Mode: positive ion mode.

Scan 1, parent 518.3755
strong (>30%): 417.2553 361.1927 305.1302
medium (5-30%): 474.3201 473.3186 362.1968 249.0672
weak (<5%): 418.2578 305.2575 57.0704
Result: Candidate ion formulas, none certain: C31H53NO3P+, score 0.24. Losses from the precursor: C2H7N to 473.3186. It comes off at 9.0 min.

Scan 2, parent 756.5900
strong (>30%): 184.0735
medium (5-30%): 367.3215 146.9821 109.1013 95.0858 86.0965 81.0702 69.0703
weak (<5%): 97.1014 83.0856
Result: Likely formula C43H82NO7P ([M+H]+, ion C43H83NO7P+). Class: Glycerophospholipids. A better scan would help confirm this. Estimated probability 0.89. It comes off at 9.0 min.
Peaks:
- m/z 69.0703 C5H9+
- m/z 81.0702 C6H9+
- m/z 83.0856 C6H11+
- m/z 86.0965 C5H12N+
- m/z 95.0858 C7H11+
- m/z 109.1013 C8H13+
- m/z 184.0735 C5H15NO4P+
- m/z 367.3215 C23H43O3+

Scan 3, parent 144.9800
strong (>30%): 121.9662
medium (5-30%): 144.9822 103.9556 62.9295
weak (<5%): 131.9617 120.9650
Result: Likely inorganic or metal-containing ion. A better scan would help confirm this. Estimated probability 0.78. It comes off at 9.1 min.

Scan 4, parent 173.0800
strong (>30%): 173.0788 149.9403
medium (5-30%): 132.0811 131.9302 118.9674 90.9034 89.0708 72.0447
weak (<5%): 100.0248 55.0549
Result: Best ion formula, uncertain: C7H10N4Na+. This ion alone may not settle the call. Some main peaks are unassigned, so the spectrum may be mixed. It comes off at 9.1 min.

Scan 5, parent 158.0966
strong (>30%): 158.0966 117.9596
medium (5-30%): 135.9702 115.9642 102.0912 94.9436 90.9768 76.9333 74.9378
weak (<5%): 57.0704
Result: Likely inorganic or metal-containing ion. Estimated probability 0.80. It comes off at 9.1 min.

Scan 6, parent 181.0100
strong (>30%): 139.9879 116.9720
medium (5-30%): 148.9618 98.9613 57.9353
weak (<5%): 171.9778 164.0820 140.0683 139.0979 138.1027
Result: Likely inorganic or metal-containing ion. Estimated probability 0.80. It comes off at 9.1 min.

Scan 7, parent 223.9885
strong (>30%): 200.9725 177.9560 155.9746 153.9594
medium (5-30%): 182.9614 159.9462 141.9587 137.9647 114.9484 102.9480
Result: Likely inorganic or metal-containing ion. Estimated probability 0.80. It comes off at 9.1 min.

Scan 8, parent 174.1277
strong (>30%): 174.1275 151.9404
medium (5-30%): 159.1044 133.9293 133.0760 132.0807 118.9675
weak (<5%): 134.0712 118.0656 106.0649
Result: The ion is C12H16N+. A better scan would help confirm this. It comes off at 9.1 min.

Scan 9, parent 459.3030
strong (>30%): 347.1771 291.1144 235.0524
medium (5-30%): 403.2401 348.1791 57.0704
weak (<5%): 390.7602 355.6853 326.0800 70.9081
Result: Likely formula C28H43O3P ([M+H]+, ion C28H44O3P+). Class: Benzene and substituted derivatives. Estimated probability 0.89. It comes off at 9.1 min.
Peaks:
- m/z 57.0704 C4H9+
- m/z 235.0524 C12H12O3P+
- m/z 291.1144 C16H20O3P+
- m/z 347.1771 C20H28O3P+
- m/z 403.2401 C24H36O3P+
Structure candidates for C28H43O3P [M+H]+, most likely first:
- bis(2,4-ditert-butylphenyl) hydrogen phosphite, CC(C)(C)c1ccc(OP(O)Oc2ccc(C(C)(C)C)cc2C(C)(C)C)c(C(C)(C)C)c1 0.49
- bis(3,5-ditert-butylphenyl) hydrogen phosphite, CC(C)(C)c1cc(OP(O)Oc2cc(C(C)(C)C)cc(C(C)(C)C)c2)cc(C(C)(C)C)c1 0.03
- bis(3,4-ditert-butylphenyl) hydrogen phosphite, CC(C)(C)c1ccc(OP(O)Oc2ccc(C(C)(C)C)c(C(C)(C)C)c2)cc1C(C)(C)C 0.03
- not listed 0.45

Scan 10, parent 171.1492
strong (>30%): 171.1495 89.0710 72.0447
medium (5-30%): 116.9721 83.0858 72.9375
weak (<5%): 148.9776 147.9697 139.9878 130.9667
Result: Tentatively 3-Cyclohexyl-1,1-dimethylurea, CN(C)C(=O)NC1CCCCC1 (C9H18N2O, [M+H]+). Estimated probability 0.59. It comes off at 9.1 min.
Peaks:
- m/z 72.0447 C3H6NO+
- m/z 83.0858 C6H11+
- m/z 89.0710 C3H9N2O+
- m/z 171.1495 C9H19N2O+ (precursor)
Structure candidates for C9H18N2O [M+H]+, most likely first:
- 3-Cyclohexyl-1,1-dimethylurea, CN(C)C(=O)NC1CCCCC1 0.59
- not listed 0.41

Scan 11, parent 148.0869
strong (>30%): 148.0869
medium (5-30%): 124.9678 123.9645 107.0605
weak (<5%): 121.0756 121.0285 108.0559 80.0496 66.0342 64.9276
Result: The ion is C8H10N3+. It comes off at 9.1 min.

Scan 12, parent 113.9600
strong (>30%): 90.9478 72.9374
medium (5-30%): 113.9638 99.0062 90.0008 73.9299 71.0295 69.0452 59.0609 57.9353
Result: Likely inorganic or metal-containing ion. A better scan would help confirm this. Estimated probability 0.78. It comes off at 9.2 min.

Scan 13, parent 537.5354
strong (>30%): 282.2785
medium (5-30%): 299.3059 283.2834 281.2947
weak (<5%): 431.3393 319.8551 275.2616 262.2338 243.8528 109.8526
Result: Tentatively N-[2-(hexadecanoylamino)ethyl]hexadecanamide, CCCCCCCCCCCCCCCC(=O)NCCNC(=O)CCCCCCCCCCCCCCC or a related isomer (C34H68N2O2, [M+H]+). Class: Fatty Acyls. Estimated probability 0.67. It comes off at 9.2 min.
Peaks:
- m/z 281.2947 C18H37N2+
- m/z 282.2785 C18H36NO+
- m/z 299.3059 C18H39N2O+
Structure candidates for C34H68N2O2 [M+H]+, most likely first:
- N-[2-(hexadecanoylamino)ethyl]hexadecanamide, CCCCCCCCCCCCCCCC(=O)NCCNC(=O)CCCCCCCCCCCCCCC 0.67
- not listed 0.33

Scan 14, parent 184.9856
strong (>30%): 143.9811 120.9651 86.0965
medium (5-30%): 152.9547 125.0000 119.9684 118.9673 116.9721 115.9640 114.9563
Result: Likely inorganic or metal-containing ion. Estimated probability 0.80. It comes off at 9.2 min.

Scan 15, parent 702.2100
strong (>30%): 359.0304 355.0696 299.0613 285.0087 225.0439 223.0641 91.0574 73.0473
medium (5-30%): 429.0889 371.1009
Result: Likely siloxane background ion. Estimated probability 0.95. It comes off at 9.3 min.

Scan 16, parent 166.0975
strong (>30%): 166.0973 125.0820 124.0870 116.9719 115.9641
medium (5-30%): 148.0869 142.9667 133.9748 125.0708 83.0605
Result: Best ion formula, uncertain: C8H12N3O+. A better scan would help confirm this. It comes off at 9.3 min.

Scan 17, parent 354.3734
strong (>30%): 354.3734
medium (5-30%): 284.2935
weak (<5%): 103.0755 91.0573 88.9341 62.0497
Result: The ion is C23H48NO+. A better scan would help confirm this. It comes off at 9.3 min.

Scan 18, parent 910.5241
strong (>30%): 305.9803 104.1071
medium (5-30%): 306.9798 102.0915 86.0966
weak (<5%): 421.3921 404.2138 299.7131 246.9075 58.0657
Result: Small ions: 104.1071 C5H14NO+, 102.0915 C5H12NO+, 86.0966 C5H12N+. It comes off at 9.3 min.

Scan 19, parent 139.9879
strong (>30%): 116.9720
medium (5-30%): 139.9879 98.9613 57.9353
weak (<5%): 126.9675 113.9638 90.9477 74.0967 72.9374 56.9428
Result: Likely inorganic or metal-containing ion. A better scan would help confirm this. Estimated probability 0.78. It comes off at 9.3 min.

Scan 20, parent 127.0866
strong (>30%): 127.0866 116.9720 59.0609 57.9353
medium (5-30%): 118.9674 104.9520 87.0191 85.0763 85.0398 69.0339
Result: Likely formula C6H10N2O ([M+H]+, ion C6H11N2O+). It comes off at 9.3 min.

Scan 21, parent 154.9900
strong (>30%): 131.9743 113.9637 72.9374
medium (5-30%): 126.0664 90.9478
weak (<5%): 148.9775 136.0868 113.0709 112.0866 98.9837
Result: Likely inorganic or metal-containing ion. Estimated probability 0.80. It comes off at 9.3 min.

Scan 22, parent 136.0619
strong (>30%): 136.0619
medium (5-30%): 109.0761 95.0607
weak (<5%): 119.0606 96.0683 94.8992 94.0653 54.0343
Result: The ion is C5H6N5+. It comes off at 9.4 min.

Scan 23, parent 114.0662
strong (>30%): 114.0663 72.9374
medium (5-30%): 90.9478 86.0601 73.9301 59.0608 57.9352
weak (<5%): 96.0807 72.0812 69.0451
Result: The ion is C4H8N3O+. It comes off at 9.4 min.

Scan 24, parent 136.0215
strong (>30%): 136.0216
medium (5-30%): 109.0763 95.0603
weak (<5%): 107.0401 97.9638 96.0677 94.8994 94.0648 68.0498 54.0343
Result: No annotation. It comes off at 9.4 min.

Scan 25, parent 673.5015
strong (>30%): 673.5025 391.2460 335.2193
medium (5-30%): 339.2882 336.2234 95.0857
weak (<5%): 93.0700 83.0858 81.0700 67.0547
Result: Likely formula C39H70O7 ([M+Na]+, ion C39H70NaO7+). A better scan would help confirm this. Estimated probability 0.73. It comes off at 9.5 min.
Peaks:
- m/z 95.0857 C7H11+
- m/z 335.2193 C18H32NaO4+
- m/z 391.2460 C21H36NaO5+
- m/z 673.5025 C39H70NaO7+ (precursor)

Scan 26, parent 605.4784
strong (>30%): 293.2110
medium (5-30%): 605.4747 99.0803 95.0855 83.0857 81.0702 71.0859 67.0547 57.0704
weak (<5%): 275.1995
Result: Best ion formula, uncertain: C37H65O6+. Estimated probability 0.85. It comes off at 9.5 min.
Peaks:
- m/z 57.0704 C4H9+
- m/z 67.0547 C5H7+
- m/z 71.0859 C5H11+
- m/z 81.0702 C6H9+
- m/z 83.0857 C6H11+
- m/z 95.0855 C7H11+
- m/z 99.0803 C6H11O+
- m/z 275.1995 C18H27O2+
- m/z 293.2110 C18H29O3+
- m/z 605.4747 C37H65O6+ (precursor)

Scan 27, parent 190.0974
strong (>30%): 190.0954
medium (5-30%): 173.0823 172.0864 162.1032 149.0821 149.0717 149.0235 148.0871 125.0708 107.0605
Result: Losses from the precursor: H2O to 172.0864, CO to 162.1032, C2H2O to 148.0871. Small ions: 172.0864 C10H10N3+, 149.0821 C7H9N4+, 148.0871 C8H10N3+, 107.0605 C6H7N2+. It comes off at 9.5 min.

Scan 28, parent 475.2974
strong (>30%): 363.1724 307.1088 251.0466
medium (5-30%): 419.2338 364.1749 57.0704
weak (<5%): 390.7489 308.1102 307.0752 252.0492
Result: Tentatively bis(2,4-ditert-butylphenyl) hydrogen phosphate, CC(C)(C)c1ccc(OP(=O)(O)Oc2ccc(C(C)(C)C)cc2C(C)(C)C)c(C(C)(C)C)c1 (C28H43O4P, [M+H]+). Class: Organic phosphoric acids and derivatives. Estimated probability 0.58. It comes off at 9.5 min.
Peaks:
- m/z 57.0704 C4H9+
- m/z 251.0466 C12H12O4P+
- m/z 307.1088 C16H20O4P+
- m/z 363.1724 C20H28O4P+
- m/z 419.2338 C24H36O4P+
Structure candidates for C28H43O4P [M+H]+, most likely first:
- bis(2,4-ditert-butylphenyl) hydrogen phosphate, CC(C)(C)c1ccc(OP(=O)(O)Oc2ccc(C(C)(C)C)cc2C(C)(C)C)c(C(C)(C)C)c1 0.58
- not listed 0.42

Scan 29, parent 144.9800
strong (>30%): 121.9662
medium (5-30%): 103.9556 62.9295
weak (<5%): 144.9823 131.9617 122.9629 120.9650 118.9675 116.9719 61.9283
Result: Likely inorganic or metal-containing ion. Estimated probability 0.80. It comes off at 9.6 min.

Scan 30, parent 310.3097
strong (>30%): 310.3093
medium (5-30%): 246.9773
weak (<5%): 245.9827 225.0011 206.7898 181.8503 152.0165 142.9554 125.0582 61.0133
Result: The ion is C20H40NO+. Possibly formed in the source. It comes off at 9.6 min.

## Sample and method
Organism or sample type: Mus musculus
MS platform: Q Exactive
Preparation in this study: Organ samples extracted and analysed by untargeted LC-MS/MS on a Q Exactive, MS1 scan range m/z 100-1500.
Sex: female
Title: ABX 3D Mouse Plates 22-28
Keywords: 3DMouse
MassIVE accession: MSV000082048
